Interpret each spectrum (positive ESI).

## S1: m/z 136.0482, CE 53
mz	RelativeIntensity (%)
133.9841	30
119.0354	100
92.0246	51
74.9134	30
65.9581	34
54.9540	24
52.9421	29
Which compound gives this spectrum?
Best ion formula, uncertain: C4H7N3NaO+. This ion alone may not settle the call. The spectrum may be mixed. Retention 1866 s.

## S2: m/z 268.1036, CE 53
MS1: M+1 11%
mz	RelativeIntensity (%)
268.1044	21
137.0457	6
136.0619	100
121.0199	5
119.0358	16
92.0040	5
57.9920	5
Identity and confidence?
Likely Adenosine, Nc1ncnc2c1ncn2C1OC(CO)C(O)C1O (C10H13N5O4, [M+H]+). Retention 1886 s.
Peak assignments: m/z 268.1044 precursor; m/z 137.0457 C5H5N4O+; m/z 136.0619 C5H6N5+ protonated adenine; m/z 119.0358 C5H3N4+; m/z 57.9920 CNO2+
Chance of each structure for C10H13N5O4 [M+H]+: Adenosine, Nc1ncnc2c1ncn2C1OC(CO)C(O)C1O: 84%; other: 16%

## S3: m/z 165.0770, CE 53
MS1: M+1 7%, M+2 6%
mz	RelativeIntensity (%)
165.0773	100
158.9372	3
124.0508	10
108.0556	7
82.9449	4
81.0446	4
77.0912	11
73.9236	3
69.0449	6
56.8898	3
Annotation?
The ion is C7H9N4O+. Retention 1885 s.
Peak assignments: m/z 165.0773 precursor; m/z 124.0508 C5H6N3O+; m/z 108.0556 C5H6N3+; m/z 81.0446 C4H5N2+; m/z 69.0449 C3H5N2+

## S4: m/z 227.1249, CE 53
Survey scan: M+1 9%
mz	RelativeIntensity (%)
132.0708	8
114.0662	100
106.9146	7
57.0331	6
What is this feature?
The ion is C8H15N6O2+. This scan alone may not settle the call. Retention 1883 s.
Peak assignments: m/z 114.0662 C4H8N3O+; m/z 57.0331 C3H5O+

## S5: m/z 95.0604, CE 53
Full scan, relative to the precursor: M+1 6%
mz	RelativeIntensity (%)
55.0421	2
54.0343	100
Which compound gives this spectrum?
The ion is C5H7N2+. Retention 1879 s.
Peak assignments: m/z 54.0343 C3H4N+

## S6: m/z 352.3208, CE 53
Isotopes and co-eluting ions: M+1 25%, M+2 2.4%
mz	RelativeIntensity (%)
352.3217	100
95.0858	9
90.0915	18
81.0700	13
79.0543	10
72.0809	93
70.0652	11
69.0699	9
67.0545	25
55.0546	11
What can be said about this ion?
Tentatively 2-(dimethylamino)ethyl (9Z,12Z)-octadeca-9,12-dienoate, CCCCCC=CCC=CCCCCCCCC(=O)OCCN(C)C or a related isomer (C22H41NO2, [M+H]+). Retention 1866 s.
Peak assignments: m/z 352.3217 precursor; m/z 95.0858 C7H11+; m/z 90.0915 C4H12NO+; m/z 81.0700 C6H9+; m/z 79.0543 C6H7+; m/z 72.0809 C4H10N+; m/z 70.0652 C4H8N+; m/z 69.0699 C5H9+; m/z 67.0545 C5H7+; m/z 55.0546 C4H7+
Chance of each structure for C22H41NO2 [M+H]+: 2-(dimethylamino)ethyl (9Z,12Z)-octadeca-9,12-dienoate, CCCCCC=CCC=CCCCCCCCC(=O)OCCN(C)C: 56%; N-(1-hydroxybutan-2-yl)octadeca-9,12-dienamide, CCCCCC=CCC=CCCCCCCCC(=O)NC(CC)CO: 5%; other: 39%

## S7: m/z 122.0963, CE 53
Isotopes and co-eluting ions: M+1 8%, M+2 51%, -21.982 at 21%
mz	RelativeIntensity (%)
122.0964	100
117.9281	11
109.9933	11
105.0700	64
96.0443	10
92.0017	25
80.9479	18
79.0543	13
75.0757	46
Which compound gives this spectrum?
The ion is C8H12N+. Retention 1885 s.

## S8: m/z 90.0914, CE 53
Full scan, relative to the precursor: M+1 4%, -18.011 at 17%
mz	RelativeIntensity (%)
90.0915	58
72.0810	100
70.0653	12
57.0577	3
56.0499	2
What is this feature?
Likely Dimethylethanolamine, CN(C)CCO (C4H11NO, [M+H]+). Retention 1872 s.
Peak assignments: m/z 90.0915 precursor; m/z 72.0810 C4H10N+
Chance of each structure for C4H11NO [M+H]+: Dimethylethanolamine, CN(C)CCO: 77%; other: 23%

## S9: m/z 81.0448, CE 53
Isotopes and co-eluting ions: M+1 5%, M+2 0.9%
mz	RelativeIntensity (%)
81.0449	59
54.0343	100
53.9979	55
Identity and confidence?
C4H5N2+; most likely C4H4N2 as [M+H]+. No structure assigned. Retention 1875 s.
Peak assignments: m/z 81.0449 precursor; m/z 54.0343 C3H4N+
Chance of each structure for C4H4N2 [M+H]+: Pyrimidine, c1cncnc1: 29%; Pyridazine, c1ccnnc1: 7%; Pyrazine, c1cnccn1: 7%; other: 57%

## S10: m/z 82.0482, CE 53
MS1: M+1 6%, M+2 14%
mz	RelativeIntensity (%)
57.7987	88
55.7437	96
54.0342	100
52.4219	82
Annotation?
The ion is C4H5N2+. What was isolated is the M+1 isotope of that ion. Retention 1866 s.

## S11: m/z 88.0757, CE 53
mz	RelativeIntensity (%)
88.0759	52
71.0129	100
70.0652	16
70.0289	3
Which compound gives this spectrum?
The ion is C4H10NO+. This scan alone may not settle the call. Some main peaks are unassigned, so the spectrum may be mixed. The spectrum may be mixed. Retention 1882 s.

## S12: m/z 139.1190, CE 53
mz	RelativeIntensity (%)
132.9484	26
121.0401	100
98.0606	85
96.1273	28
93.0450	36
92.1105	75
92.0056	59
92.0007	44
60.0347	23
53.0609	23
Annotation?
No confident formula. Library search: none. Retention 1882 s.

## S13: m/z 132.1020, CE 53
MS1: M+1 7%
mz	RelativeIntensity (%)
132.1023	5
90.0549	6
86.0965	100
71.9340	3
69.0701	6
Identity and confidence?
Tentatively Leucine, CC(C)CC(N)C(=O)O or a related isomer (C6H13NO2, [M+H]+). Class: Carboxylic acids and derivatives. Retention 1882 s.
Peak assignments: m/z 132.1023 precursor; m/z 90.0549 C3H8NO2+; m/z 86.0965 C5H12N+; m/z 69.0701 C5H9+
Chance of each structure for C6H13NO2 [M+H]+: Leucine, CC(C)CC(N)C(=O)O: 39%; Isoleucine, CCC(C)C(N)C(=O)O: 10%; other: 51%

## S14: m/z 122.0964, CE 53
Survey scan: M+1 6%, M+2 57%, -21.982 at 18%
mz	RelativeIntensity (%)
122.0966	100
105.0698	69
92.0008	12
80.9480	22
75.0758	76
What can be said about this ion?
The ion is C8H12N+. Retention 1863 s.

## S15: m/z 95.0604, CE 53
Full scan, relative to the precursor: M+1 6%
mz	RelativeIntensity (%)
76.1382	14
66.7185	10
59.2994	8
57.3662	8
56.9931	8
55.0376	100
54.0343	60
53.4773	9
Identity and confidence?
Best ion formula, uncertain: C5H7N2+. Some main peaks are unassigned, so the spectrum may be mixed. Retention 1876 s.

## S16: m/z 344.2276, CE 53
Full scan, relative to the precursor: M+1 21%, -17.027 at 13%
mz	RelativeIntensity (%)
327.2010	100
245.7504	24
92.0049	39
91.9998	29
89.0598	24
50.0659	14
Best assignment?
Likely heptaethylene glycol, OCCOCCOCCOCCOCCOCCOCCO (C14H30O8, [M+NH4]+). This scan alone may not settle the call. Retention 1873 s.
Peak assignments: m/z 327.2010 C14H31O8+; m/z 89.0598 C4H9O2+ (piece *CCOCCO)
Chance of each structure for C14H30O8 [M+NH4]+: heptaethylene glycol, OCCOCCOCCOCCOCCOCCOCCO: 81%; other: 19%

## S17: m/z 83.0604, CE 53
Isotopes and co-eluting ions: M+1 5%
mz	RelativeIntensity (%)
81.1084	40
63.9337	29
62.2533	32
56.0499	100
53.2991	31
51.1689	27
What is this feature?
C4H7N2+; most likely C4H6N2 as [M+H]+. No structure assigned. Some main peaks are unassigned, so the spectrum may be mixed. Retention 1879 s.

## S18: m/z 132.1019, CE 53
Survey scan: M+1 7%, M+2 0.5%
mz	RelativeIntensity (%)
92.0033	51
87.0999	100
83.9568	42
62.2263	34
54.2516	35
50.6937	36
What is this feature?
The ion is C6H14NO2+. Some main peaks are unassigned, so the spectrum may be mixed. Retention 1863 s.

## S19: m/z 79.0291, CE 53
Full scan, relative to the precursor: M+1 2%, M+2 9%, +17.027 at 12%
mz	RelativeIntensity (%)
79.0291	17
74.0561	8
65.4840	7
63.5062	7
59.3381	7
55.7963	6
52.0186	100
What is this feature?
C4H3N2+; most likely C4H2N2 as [M+H]+. No structure assigned. This scan alone may not settle the call. Retention 1885 s.
Peak assignments: m/z 79.0291 precursor; m/z 52.0186 C3H2N+

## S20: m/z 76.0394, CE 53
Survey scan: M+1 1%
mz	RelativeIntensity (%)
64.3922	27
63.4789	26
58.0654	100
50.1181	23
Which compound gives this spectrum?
Best ion formula, uncertain: C2H6NO2+. This scan alone may not settle the call. Some main peaks are unassigned, so the spectrum may be mixed. Retention 1879 s.

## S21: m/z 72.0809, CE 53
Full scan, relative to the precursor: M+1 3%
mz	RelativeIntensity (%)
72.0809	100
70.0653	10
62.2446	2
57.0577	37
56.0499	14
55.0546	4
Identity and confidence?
The ion is C4H10N+. Retention 1872 s.
Peak assignments: m/z 72.0809 precursor; m/z 56.0499 C3H6N+; m/z 55.0546 C4H7+

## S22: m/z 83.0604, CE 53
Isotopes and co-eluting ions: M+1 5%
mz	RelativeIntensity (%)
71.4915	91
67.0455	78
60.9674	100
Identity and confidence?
The ion is C4H7N2+. This scan alone may not settle the call. Some main peaks are unassigned, so the spectrum may be mixed. Retention 1878 s.

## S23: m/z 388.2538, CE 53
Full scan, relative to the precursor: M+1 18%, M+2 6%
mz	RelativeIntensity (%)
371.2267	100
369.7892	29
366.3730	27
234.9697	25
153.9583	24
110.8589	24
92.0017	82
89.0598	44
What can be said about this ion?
Best ion formula, uncertain: C16H38NO9+. This scan alone may not settle the call. Some main peaks are unassigned, so the spectrum may be mixed. Retention 1879 s.

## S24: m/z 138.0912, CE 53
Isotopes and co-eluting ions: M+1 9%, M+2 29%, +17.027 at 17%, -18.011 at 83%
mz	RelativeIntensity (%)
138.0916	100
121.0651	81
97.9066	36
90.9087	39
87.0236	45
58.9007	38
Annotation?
The ion is C8H12NO+. Retention 1883 s.

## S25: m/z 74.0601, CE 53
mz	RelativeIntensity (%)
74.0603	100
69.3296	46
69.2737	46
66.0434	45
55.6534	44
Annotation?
The ion is C3H8NO+. This scan alone may not settle the call. The spectrum may be mixed. Retention 1870 s.

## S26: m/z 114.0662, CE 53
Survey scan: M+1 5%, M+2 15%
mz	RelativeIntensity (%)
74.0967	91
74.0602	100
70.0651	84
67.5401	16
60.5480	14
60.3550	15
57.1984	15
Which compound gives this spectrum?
The ion is C4H8N3O+. This scan alone may not settle the call. Retention 1873 s.

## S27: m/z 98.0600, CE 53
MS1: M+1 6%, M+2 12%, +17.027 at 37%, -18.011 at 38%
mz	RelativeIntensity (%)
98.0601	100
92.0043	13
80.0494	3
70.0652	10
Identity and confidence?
The ion is C5H8NO+. Retention 1886 s.
Peak assignments: m/z 98.0601 precursor; m/z 80.0494 C5H6N+; m/z 70.0652 C4H8N+
Chance of each structure for C5H7NO [M+H]+: 2-amino-3-ethenylcyclopropan-1-one, C=CC1C(=O)C1N: 6%; 4-methyl-2,4-dihydropyrrol-3-one, CC1C=NCC1=O: 4%; other: 90%

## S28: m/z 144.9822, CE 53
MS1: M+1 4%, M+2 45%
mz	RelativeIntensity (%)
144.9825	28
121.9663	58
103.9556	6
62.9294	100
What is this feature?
Reads as inorganic or metal-containing ion. Retention 1875 s.

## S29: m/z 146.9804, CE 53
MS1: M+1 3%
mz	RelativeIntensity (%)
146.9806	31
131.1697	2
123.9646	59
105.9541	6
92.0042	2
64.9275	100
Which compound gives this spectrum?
Reads as inorganic or metal-containing ion. Retention 1866 s.

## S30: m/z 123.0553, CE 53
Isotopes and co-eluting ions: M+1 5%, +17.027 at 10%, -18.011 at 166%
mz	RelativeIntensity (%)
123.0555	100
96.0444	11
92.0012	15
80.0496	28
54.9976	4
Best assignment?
Tentatively Isonicotinamide, NC(=O)c1ccncc1 or a related isomer (C6H6N2O, [M+H]+). Retention 1869 s.
Peak assignments: m/z 123.0555 precursor; m/z 96.0444 C5H6NO+; m/z 80.0496 C5H6N+
Chance of each structure for C6H6N2O [M+H]+: Nicotinamide, NC(=O)c1cccnc1: 30%; Isonicotinamide, NC(=O)c1ccncc1: 30%; other: 40%

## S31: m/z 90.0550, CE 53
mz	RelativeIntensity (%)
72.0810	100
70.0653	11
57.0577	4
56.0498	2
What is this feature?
The ion is C3H8NO2+. Some main peaks are unassigned, so the spectrum may be mixed. The spectrum may be mixed. Retention 1872 s.

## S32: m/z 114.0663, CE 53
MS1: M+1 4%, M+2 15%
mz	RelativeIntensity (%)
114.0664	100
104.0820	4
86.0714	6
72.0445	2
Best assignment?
Likely Creatinine, CN1CC(=O)NC1=N (C4H7N3O, [M+H]+). Retention 1882 s.
Peak assignments: m/z 114.0664 precursor; m/z 86.0714 C3H8N3+; m/z 72.0445 C3H6NO+
Chance of each structure: Creatinine, CN1CC(=O)NC1=N as [M+H]+: 71%; Creatine, CN(CC(=O)O)C(=N)N as [M+H-H2O]+: 5%; other: 24%

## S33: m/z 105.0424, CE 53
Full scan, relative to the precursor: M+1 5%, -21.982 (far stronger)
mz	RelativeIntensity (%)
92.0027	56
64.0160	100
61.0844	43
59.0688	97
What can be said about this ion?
Best ion formula, uncertain: C4H6N2Na+. Retention 1876 s.

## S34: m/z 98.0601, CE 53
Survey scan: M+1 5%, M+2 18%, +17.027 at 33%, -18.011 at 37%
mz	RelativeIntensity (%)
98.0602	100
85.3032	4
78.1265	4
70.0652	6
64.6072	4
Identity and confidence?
The ion is C5H8NO+. This scan alone may not settle the call. Retention 1863 s.

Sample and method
Species: Mus musculus
MS platform: Thermo Q Exactive Orbitrap
Material: duodenum intestinal content
Treatment: vehicle (saline)
Time: 4 h after injection
Run details: sample source: Intestinal content; chromatography: HILIC; Merck SeQuant ZIC-HILIC (150 x 2.1 mm, 5 µm); treatment group: Vehicle
Dataset: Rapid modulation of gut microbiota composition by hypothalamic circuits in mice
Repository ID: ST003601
